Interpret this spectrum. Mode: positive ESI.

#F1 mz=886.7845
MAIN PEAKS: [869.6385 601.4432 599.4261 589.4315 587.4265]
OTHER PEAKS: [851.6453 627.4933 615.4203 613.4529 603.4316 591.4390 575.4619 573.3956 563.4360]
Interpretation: Ion formula probably C56H104NO6+. Some main peaks are unassigned, so the spectrum may be mixed. tR 1649 s.

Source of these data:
Sample origin: Homo sapiens
Acquired on: LTQ Velos ETD
This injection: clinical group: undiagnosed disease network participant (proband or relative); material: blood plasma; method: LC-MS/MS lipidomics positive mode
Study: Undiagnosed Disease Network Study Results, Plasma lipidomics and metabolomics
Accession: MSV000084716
